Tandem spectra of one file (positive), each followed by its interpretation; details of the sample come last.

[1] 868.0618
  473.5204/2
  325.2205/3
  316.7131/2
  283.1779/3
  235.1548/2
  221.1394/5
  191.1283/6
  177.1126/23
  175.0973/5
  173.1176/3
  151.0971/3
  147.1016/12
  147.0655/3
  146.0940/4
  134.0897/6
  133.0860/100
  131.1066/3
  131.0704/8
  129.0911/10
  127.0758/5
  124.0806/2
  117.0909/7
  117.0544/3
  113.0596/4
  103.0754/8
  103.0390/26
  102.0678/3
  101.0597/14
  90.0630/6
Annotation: Small ions: 147.1016 C7H15O3+, 131.0704 C6H11O3+, 129.0911 C7H13O2+, 117.0909 C6H13O2+, 103.0754 C5H11O2+, 103.0390 C4H7O3+, 101.0597 C5H9O2+. No formula scored well. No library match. tR 502 s.

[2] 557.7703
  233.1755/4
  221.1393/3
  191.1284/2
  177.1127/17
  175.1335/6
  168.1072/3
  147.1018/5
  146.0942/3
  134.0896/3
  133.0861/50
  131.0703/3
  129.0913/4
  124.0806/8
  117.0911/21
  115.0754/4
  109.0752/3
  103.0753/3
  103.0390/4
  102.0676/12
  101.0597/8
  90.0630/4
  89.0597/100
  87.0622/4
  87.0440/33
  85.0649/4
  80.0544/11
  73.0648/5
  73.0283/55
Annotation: Small ions: 117.0911 C6H13O2+, 101.0597 C5H9O2+, 89.0597 C4H9O2+, 87.0440 C4H7O2+, 73.0648 C4H9O+, 73.0283 C3H5O2+. Possible markers: 89.0597 (polyethylene glycol unit). No formula scored well. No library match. tR 502 s.

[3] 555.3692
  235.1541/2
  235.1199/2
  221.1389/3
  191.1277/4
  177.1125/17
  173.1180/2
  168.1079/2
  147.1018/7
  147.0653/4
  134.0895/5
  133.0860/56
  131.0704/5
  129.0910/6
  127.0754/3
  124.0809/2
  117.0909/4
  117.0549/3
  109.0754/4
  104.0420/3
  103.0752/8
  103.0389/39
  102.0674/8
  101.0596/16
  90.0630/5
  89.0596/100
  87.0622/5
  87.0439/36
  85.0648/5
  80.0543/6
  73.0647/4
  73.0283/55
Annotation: Small ions: 147.1018 C7H15O3+, 129.0910 C7H13O2+, 103.0752 C5H11O2+, 103.0389 C4H7O3+, 101.0596 C5H9O2+, 89.0596 C4H9O2+, 87.0439 C4H7O2+, 85.0648 C5H9O+, 73.0283 C3H5O2+. Possible markers: 89.0596 (polyethylene glycol unit). No formula scored well. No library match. tR 502 s.

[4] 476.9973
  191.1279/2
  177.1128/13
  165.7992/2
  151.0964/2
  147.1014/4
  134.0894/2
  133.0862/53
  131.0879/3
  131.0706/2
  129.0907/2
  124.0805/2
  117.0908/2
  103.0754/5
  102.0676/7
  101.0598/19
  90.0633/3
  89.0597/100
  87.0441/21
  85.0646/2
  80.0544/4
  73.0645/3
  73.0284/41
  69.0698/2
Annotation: Small ions: 103.0754 C5H11O2+, 101.0598 C5H9O2+, 89.0597 C4H9O2+, 87.0441 C4H7O2+, 73.0284 C3H5O2+. Possible markers: 89.0597 (polyethylene glycol unit). No formula scored well. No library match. tR 502 s.

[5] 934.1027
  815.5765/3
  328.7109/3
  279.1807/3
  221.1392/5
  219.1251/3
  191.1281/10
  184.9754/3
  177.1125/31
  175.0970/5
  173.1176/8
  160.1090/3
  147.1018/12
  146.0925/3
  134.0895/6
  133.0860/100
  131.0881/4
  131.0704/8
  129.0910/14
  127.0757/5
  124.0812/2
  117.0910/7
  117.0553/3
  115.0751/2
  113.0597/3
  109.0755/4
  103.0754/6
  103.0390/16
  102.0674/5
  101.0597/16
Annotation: Small ions: 173.1176 C9H17O3+, 147.1018 C7H15O3+, 131.0704 C6H11O3+, 129.0910 C7H13O2+, 117.0910 C6H13O2+, 103.0754 C5H11O2+, 103.0390 C4H7O3+, 101.0597 C5H9O2+. No formula scored well. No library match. tR 503 s.

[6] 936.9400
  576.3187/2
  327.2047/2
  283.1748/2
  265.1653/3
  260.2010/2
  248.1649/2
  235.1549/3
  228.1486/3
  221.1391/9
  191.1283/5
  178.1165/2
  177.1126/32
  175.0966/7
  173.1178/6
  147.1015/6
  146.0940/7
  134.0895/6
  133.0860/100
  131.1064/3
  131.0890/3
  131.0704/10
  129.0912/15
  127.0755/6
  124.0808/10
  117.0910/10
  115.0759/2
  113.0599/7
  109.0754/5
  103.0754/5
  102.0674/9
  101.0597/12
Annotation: Small ions: 173.1178 C9H17O3+, 147.1015 C7H15O3+, 131.0704 C6H11O3+, 129.0912 C7H13O2+, 127.0755 C7H11O2+, 117.0910 C6H13O2+, 113.0599 C6H9O2+, 101.0597 C5H9O2+. No formula scored well. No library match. tR 504 s.

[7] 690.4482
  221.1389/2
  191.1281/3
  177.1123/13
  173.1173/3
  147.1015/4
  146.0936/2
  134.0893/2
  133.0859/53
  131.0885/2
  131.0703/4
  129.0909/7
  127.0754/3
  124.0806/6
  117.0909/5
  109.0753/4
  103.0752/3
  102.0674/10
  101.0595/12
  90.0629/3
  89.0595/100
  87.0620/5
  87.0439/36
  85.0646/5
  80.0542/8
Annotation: Small ions: 129.0909 C7H13O2+, 117.0909 C6H13O2+, 101.0595 C5H9O2+, 89.0595 C4H9O2+, 87.0439 C4H7O2+. Possible markers: 89.0595 (polyethylene glycol unit). No formula scored well. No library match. tR 504 s.

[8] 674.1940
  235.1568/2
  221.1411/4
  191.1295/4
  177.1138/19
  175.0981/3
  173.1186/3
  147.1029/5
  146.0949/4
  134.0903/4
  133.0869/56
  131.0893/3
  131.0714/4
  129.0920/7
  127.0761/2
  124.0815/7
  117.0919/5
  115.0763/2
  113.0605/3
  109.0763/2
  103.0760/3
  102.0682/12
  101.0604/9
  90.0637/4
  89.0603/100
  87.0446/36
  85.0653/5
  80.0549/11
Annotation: Small ions: 101.0604 C5H9O2+, 89.0603 C4H9O2+, 87.0446 C4H7O2+, 85.0653 C5H9O+. Possible markers: 89.0603 (polyethylene glycol unit). No formula scored well. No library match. tR 507 s.

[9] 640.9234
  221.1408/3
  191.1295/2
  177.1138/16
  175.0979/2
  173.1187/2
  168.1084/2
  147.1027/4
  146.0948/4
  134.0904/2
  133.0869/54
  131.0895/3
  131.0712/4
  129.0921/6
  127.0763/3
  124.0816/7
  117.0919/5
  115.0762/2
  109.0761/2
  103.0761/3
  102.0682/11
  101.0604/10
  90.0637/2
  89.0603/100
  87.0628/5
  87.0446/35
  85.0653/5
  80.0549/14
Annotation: Small ions: 101.0604 C5H9O2+, 89.0603 C4H9O2+, 87.0446 C4H7O2+, 85.0653 C5H9O+. Possible markers: 89.0603 (polyethylene glycol unit). No formula scored well. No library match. tR 508 s.

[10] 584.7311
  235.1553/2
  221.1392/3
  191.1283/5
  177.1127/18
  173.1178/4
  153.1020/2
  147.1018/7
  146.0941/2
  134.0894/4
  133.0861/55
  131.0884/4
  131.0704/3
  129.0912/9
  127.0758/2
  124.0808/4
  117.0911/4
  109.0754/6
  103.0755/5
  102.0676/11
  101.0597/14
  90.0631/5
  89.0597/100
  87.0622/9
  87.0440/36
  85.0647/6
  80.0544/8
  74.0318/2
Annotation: Small ions: 147.1018 C7H15O3+, 129.0912 C7H13O2+, 109.0754 C6H9N2+, 103.0755 C5H11O2+, 101.0597 C5H9O2+, 89.0597 C4H9O2+, 87.0440 C4H7O2+, 85.0647 C5H9O+. Possible markers: 89.0597 (polyethylene glycol unit). No formula scored well. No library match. tR 508 s.

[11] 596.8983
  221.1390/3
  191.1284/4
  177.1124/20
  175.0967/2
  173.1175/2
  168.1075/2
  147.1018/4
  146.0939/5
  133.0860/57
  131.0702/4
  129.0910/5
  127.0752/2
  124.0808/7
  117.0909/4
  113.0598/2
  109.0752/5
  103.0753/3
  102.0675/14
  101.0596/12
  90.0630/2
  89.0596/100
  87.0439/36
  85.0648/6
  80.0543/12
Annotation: Small ions: 129.0910 C7H13O2+, 101.0596 C5H9O2+, 89.0596 C4H9O2+, 87.0439 C4H7O2+, 85.0648 C5H9O+. Possible markers: 89.0596 (polyethylene glycol unit). No formula scored well. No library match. tR 508 s.

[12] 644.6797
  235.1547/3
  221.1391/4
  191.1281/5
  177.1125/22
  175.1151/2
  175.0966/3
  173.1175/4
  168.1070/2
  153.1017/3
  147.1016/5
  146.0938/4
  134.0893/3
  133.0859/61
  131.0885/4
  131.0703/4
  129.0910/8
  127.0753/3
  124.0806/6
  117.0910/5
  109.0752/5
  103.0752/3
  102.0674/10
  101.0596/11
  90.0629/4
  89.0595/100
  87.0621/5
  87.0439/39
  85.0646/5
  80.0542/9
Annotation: Small ions: 129.0910 C7H13O2+, 117.0910 C6H13O2+, 101.0596 C5H9O2+, 89.0595 C4H9O2+, 87.0439 C4H7O2+, 85.0646 C5H9O+. Possible markers: 89.0595 (polyethylene glycol unit). No formula scored well. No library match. tR 512 s.

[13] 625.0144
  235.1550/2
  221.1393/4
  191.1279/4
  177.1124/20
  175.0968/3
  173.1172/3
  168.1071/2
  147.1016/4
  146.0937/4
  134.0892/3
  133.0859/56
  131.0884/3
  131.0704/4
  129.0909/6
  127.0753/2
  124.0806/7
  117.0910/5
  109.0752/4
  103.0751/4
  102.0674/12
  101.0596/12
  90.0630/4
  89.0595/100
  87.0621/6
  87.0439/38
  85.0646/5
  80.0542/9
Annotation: Small ions: 129.0909 C7H13O2+, 101.0596 C5H9O2+, 89.0595 C4H9O2+, 87.0439 C4H7O2+. Possible markers: 89.0595 (polyethylene glycol unit). No formula scored well. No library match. tR 512 s.

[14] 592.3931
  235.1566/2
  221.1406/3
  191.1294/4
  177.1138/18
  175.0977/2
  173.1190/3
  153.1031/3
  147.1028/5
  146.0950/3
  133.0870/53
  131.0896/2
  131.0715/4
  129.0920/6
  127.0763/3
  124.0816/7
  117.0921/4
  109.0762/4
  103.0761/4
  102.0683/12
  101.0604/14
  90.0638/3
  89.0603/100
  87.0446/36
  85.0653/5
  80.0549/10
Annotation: Small ions: 89.0603 C4H9O2+, 87.0446 C4H7O2+, 85.0653 C5H9O+. Possible markers: 89.0603 (polyethylene glycol unit). No formula scored well. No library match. tR 521 s.

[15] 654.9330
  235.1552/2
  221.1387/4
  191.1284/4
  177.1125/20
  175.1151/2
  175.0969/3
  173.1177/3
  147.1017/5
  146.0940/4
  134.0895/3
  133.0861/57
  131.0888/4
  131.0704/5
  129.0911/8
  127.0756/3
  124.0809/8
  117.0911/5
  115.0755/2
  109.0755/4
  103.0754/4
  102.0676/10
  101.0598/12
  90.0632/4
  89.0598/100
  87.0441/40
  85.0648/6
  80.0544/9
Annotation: Small ions: 129.0911 C7H13O2+, 117.0911 C6H13O2+, 101.0598 C5H9O2+, 89.0598 C4H9O2+, 87.0441 C4H7O2+, 85.0648 C5H9O+. Possible markers: 89.0598 (polyethylene glycol unit). No formula scored well. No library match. tR 522 s.

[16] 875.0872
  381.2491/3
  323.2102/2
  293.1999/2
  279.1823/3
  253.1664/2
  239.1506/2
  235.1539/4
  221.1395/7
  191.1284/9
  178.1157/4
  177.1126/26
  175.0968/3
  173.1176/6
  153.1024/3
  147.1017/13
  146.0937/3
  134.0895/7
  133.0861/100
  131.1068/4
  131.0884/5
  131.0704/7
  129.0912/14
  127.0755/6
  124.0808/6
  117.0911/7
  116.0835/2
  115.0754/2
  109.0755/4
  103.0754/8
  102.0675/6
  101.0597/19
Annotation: Small ions: 173.1176 C9H17O3+, 147.1017 C7H15O3+, 131.0704 C6H11O3+, 129.0912 C7H13O2+, 127.0755 C7H11O2+, 117.0911 C6H13O2+, 103.0754 C5H11O2+, 101.0597 C5H9O2+. No formula scored well. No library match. tR 522 s.

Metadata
Organism: Escherichia coli
Mass spectrometer: Orbitrap ID-X
This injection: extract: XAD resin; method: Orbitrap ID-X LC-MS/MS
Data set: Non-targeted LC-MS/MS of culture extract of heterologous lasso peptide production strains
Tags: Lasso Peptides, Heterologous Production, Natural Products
